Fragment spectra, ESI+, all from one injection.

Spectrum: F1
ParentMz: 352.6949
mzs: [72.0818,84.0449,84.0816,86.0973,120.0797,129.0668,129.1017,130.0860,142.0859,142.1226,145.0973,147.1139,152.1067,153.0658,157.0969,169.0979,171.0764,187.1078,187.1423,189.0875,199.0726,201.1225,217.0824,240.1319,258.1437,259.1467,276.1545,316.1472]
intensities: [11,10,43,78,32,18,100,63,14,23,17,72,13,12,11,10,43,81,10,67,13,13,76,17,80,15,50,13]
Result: Fragments with one fitting formula: 145.0973 C6H13N2O2+, 142.1226 C8H16NO+, 84.0816 C5H10N+, 84.0449 C4H6NO+. Possible markers: 84.0816 (lysine or pipecolate immonium). No formula scored well. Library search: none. Eluted at 0.7 min.

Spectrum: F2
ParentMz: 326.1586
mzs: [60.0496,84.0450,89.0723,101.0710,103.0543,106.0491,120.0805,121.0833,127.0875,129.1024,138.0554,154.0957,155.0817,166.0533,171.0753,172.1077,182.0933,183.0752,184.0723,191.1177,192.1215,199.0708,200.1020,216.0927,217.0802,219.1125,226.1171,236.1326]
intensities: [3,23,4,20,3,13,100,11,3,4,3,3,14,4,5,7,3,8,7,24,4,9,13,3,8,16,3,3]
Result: Best ion formula, uncertain: C16H24NO6+. The call may need more than this one scan. Eluted at 0.7 min.
Assigned peaks: m/z 84.0450 C4H6NO+; m/z 106.0491 C3H8NO3+

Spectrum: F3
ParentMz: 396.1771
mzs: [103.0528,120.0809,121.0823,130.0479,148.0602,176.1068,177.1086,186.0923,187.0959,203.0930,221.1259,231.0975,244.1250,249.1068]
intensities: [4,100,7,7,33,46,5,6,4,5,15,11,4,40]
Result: C18H26N3O7+; most likely C18H25N3O7 as [M+H]+. No structure assigned. Eluted at 0.9 min.
Chance of each structure for C18H25N3O7 [M+H]+: Phe-Thr-Glu, CC(O)C(NC(=O)C(N)Cc1ccccc1)C(=O)NC(CCC(=O)O)C(=O)O (13%); Phe-Glu-Thr, CC(O)C(NC(=O)C(CCC(=O)O)NC(=O)C(N)Cc1ccccc1)C(=O)O (7%); something else (80%)
Assigned peaks: m/z 148.0602 C5H10NO4+; m/z 176.1068 C11H14NO+; m/z 186.0923 C12H12NO+; m/z 187.0959 C9H15O4+; m/z 231.0975 C9H15N2O5+; m/z 249.1068 C9H17N2O6+

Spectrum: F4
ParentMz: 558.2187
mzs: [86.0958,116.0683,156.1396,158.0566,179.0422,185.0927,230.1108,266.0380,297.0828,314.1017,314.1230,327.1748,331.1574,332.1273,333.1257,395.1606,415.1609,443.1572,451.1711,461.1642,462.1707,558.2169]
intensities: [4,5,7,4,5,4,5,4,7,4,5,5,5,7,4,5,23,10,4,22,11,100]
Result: C24H33N5NaO9+; most likely C24H33N5O9 as [M+Na]+. No structure assigned. This ion alone may not settle the call. Eluted at 1.4 min.
Assigned peaks: m/z 86.0958 C5H12N+; m/z 158.0566 C5H8N3O3+; m/z 179.0422 C6H8N2NaO3+; m/z 230.1108 C7H17N3NaO4+; m/z 297.0828 C11H13N4O6+; m/z 314.1017 C17H16NO5+; m/z 331.1574 C11H24N4NaO6+; m/z 395.1606 C22H23N2O5+; m/z 443.1572 C21H23N4O7+; m/z 462.1707 C19H27N4NaO8+•; m/z 558.2169 C24H33N5NaO9+ precursor

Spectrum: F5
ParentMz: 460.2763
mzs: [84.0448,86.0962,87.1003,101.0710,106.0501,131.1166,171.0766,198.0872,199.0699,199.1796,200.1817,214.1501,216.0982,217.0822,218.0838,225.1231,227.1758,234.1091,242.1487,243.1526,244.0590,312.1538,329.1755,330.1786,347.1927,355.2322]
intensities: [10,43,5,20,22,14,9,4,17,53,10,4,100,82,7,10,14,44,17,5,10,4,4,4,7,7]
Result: Fragments with one fitting formula: 106.0501 C3H8NO3+, 101.0710 C4H9N2O+, 86.0962 C5H12N+, 84.0448 C4H6NO+. Possible markers: 86.0962 (leucine or isoleucine immonium). No formula scored well. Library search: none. Eluted at 1.4 min.

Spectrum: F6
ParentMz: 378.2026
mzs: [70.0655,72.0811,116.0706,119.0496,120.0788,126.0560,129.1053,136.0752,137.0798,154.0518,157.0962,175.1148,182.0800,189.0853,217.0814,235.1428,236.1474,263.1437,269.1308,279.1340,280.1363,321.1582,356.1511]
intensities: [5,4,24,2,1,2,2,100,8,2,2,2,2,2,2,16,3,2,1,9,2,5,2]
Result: Likely Tyr-Val-Pro, CC(C)C(NC(=O)C(N)Cc1ccc(O)cc1)C(=O)N1CCCC1C(=O)O or a close isomer (C19H27N3O5, [M+H]+). Likely class: Carboxylic acids and derivatives. Eluted at 1.6 min.
Chance of each structure for C19H27N3O5 [M+H]+: Tyr-Val-Pro, CC(C)C(NC(=O)C(N)Cc1ccc(O)cc1)C(=O)N1CCCC1C(=O)O (77%); something else (23%)
Assigned peaks: m/z 70.0655 C4H8N+; m/z 72.0811 C4H10N+; m/z 116.0706 C5H10NO2+; m/z 136.0752 C8H10NO+; m/z 235.1428 C13H19N2O2+; m/z 279.1340 C14H19N2O4+

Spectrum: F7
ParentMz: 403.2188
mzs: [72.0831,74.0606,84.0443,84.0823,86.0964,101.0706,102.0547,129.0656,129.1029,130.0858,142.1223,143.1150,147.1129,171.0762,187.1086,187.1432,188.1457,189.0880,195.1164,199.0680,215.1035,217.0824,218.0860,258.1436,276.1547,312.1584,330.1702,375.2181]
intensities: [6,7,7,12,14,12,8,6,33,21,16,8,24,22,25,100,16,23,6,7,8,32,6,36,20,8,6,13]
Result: Fragments with one fitting formula: 171.0762 C7H11N2O3+, 147.1129 C6H15N2O2+, 129.1029 C6H13N2O+, 129.0656 C5H9N2O2+, 102.0547 C4H8NO2+, 101.0706 C4H9N2O+, 86.0964 C5H12N+, 84.0443 C4H6NO+, 74.0606 C3H8NO+. Formula candidates: C17H31N4O7+ (79% of fragment height). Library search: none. Eluted at 2.2 min.

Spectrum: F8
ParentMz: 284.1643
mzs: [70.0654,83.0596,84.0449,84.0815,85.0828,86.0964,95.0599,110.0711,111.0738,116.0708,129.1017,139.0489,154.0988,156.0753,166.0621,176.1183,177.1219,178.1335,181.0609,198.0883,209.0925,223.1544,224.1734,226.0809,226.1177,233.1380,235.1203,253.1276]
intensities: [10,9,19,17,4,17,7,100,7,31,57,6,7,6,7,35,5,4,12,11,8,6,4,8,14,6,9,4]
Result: Fragments with one fitting formula: 116.0708 C5H10NO2+, 110.0711 C5H8N3+, 95.0599 C5H7N2+, 86.0964 C5H12N+, 84.0815 C5H10N+, 84.0449 C4H6NO+, 83.0596 C4H7N2+, 70.0654 C4H8N+. Possible markers: 110.0711 (histidine immonium), 86.0964 (leucine or isoleucine immonium), 84.0815 (lysine or pipecolate immonium). No formula scored well. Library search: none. Eluted at 2.6 min.

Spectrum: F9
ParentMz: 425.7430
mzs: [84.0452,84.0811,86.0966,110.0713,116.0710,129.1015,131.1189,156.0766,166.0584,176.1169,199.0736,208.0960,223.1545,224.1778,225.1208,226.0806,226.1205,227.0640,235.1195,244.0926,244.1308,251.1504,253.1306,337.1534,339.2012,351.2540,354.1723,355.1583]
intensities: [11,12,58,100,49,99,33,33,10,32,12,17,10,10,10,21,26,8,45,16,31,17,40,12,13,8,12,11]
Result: Fragments with one fitting formula: 156.0766 C6H10N3O2+, 116.0710 C5H10NO2+, 86.0966 C5H12N+, 84.0811 C5H10N+, 84.0452 C4H6NO+. Possible markers: 86.0966 (leucine or isoleucine immonium). No formula scored well. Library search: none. Eluted at 2.7 min.

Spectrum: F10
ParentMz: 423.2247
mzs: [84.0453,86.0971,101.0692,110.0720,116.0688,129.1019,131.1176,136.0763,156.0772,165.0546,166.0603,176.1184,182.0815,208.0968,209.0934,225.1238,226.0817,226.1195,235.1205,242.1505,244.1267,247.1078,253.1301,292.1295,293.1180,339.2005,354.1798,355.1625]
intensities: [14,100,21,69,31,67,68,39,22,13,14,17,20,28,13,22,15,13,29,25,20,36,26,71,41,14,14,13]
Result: [M+H]+ of C20H30N4O6; a weak lead is Leu-Gln-Tyr, CC(C)CC(N)C(=O)NC(CCC(N)=O)C(=O)NC(Cc1ccc(O)cc1)C(=O)O or something close to it. Eluted at 2.7 min.
Chance of each structure for C20H30N4O6 [M+H]+: Leu-Gln-Tyr, CC(C)CC(N)C(=O)NC(CCC(N)=O)C(=O)NC(Cc1ccc(O)cc1)C(=O)O (41%); Ile-Gln-Tyr, CCC(C)C(N)C(=O)NC(CCC(N)=O)C(=O)NC(Cc1ccc(O)cc1)C(=O)O (16%); something else (43%)
Assigned peaks: m/z 84.0453 C4H6NO+; m/z 86.0971 C5H12N+; m/z 110.0720 C5H8N3+; m/z 129.1019 C6H13N2O+; m/z 131.1176 C6H15N2O+; m/z 136.0763 C8H10NO+; m/z 156.0772 C6H10N3O2+; m/z 165.0546 C9H9O3+; m/z 166.0603 C7H8N3O2+; m/z 176.1184 C10H14N3+; m/z 182.0815 C9H12NO3+; m/z 208.0968 C11H14NO3+; m/z 225.1238 C11H17N2O3+; m/z 226.0817 C9H12N3O4+; m/z 226.1195 C10H16N3O3+; m/z 235.1205 C13H17NO3+•; m/z 242.1505 C11H20N3O3+; m/z 247.1078 C13H15N2O3+; m/z 253.1301 C11H17N4O3+; m/z 292.1295 C14H18N3O4+; m/z 355.1625 C15H23N4O6+

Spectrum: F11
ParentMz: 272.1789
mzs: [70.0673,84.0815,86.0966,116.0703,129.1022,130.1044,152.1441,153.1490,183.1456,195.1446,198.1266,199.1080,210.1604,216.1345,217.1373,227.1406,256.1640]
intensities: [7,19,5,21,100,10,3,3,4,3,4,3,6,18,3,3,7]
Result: Fragments with one fitting formula: 86.0966 C5H12N+, 84.0815 C5H10N+. Possible markers: 84.0815 (lysine or pipecolate immonium). No formula scored well. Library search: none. Eluted at 2.8 min.

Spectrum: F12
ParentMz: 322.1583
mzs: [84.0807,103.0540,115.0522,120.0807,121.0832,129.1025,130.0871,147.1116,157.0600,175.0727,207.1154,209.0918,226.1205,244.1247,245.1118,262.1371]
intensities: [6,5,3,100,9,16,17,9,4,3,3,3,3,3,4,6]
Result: Formula candidates: C16H24N3O2S+ (68% of fragment height). The first would be C16H23N3O2S as [M+H]+. Under C16H24N3O2S+: main product ions: 262.1371 C14H20N3S+, 130.0871 C6H12NO2+, 129.1025 C6H13N2O+, 103.0540 C8H7+, 84.0807 C5H10N+. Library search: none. Eluted at 2.8 min.

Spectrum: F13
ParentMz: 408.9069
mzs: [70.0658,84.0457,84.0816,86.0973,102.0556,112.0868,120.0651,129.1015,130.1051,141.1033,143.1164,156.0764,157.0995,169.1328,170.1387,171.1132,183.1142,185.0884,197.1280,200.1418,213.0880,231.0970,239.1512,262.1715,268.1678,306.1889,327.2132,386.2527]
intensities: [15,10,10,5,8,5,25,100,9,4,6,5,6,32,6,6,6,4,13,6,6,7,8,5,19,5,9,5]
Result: Fragments with one fitting formula: 156.0764 C6H10N3O2+, 102.0556 C4H8NO2+, 84.0816 C5H10N+, 70.0658 C4H8N+. No formula scored well. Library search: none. Eluted at 2.8 min.

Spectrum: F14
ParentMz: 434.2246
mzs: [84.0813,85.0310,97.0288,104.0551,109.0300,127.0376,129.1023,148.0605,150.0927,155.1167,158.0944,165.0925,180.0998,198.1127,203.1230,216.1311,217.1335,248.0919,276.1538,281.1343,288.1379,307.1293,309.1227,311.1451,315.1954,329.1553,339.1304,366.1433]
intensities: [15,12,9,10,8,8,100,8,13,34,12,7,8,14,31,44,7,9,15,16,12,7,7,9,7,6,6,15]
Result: Fragments with one fitting formula: 129.1023 C6H13N2O+, 97.0288 C5H5O2+, 84.0813 C5H10N+. Possible markers: 84.0813 (lysine or pipecolate immonium). No formula scored well. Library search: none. Eluted at 2.8 min.

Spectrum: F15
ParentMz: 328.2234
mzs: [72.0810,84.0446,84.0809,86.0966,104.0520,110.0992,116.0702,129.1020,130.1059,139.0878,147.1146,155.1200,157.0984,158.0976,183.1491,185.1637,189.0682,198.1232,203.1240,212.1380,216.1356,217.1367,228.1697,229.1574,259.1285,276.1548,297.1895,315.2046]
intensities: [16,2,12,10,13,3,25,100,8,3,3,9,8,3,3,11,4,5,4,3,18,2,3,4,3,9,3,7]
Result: C16H30N3O4+; most likely C16H29N3O4 as [M+H]+. No structure assigned. Eluted at 2.9 min.
Assigned peaks: m/z 72.0810 C4H10N+; m/z 84.0809 C5H10N+; m/z 86.0966 C5H12N+; m/z 116.0702 C5H10NO2+; m/z 129.1020 C6H13N2O+; m/z 198.1232 C9H16N3O2+

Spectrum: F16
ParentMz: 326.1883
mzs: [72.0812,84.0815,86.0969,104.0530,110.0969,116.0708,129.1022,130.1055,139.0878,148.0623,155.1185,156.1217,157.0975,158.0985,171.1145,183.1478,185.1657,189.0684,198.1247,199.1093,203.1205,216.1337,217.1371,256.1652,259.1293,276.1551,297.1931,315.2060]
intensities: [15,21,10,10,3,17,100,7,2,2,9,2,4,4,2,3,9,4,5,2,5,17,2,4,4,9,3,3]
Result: Fragments with one fitting formula: 155.1185 C8H15N2O+, 129.1022 C6H13N2O+, 116.0708 C5H10NO2+, 86.0969 C5H12N+, 84.0815 C5H10N+, 72.0812 C4H10N+. Possible markers: 84.0815 (lysine or pipecolate immonium). No formula scored well. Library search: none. Eluted at 2.9 min.

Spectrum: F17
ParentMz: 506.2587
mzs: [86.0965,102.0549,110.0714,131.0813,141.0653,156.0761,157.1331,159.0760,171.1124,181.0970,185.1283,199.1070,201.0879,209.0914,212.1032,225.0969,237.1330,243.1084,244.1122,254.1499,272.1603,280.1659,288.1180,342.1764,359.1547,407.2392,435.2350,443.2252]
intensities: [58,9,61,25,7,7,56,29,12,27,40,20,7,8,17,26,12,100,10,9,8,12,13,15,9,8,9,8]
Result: Fragments with one fitting formula: 159.0760 C6H11N2O3+, 156.0761 C6H10N3O2+, 141.0653 C6H9N2O2+, 131.0813 C5H11N2O2+, 102.0549 C4H8NO2+, 86.0965 C5H12N+. Possible markers: 86.0965 (leucine or isoleucine immonium). No formula scored well. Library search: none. Eluted at 2.9 min.

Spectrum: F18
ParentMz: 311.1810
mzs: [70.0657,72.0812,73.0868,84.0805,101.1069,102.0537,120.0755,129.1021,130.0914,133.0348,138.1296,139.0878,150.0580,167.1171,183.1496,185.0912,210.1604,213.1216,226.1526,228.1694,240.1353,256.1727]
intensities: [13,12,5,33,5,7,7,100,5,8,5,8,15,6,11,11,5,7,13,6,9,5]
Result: Fragments with one fitting formula: 101.1069 C5H13N2+, 84.0805 C5H10N+, 72.0812 C4H10N+, 70.0657 C4H8N+. Possible markers: 84.0805 (lysine or pipecolate immonium). Formula candidates: C12H27N2O7+ (46% of fragment height). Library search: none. Eluted at 2.9 min.

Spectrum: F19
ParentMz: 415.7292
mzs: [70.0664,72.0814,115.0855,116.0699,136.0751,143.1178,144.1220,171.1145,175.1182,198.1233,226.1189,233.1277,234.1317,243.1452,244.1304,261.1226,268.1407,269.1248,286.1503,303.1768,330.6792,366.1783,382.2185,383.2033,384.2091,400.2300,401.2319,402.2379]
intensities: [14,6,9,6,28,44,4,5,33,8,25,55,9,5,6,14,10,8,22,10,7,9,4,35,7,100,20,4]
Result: Fragments with one fitting formula: 116.0699 C5H10NO2+, 72.0814 C4H10N+. No formula scored well. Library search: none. Eluted at 2.9 min.

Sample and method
Source given for the study: food metagenome
Acquired on: maXis
Preparation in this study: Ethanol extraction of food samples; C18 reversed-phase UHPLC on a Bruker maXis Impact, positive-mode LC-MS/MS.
Method: C18 RP-UHPLC, positive mode, maXis Impact
Extract: ethanol
Food group: Infant_formula_NFS
Material: Formula (go max)
Data set: GFOP - Food - Plate15 grain
Keywords: Global FoodOmics, GFOP, food, grain, metabolome, microbiome
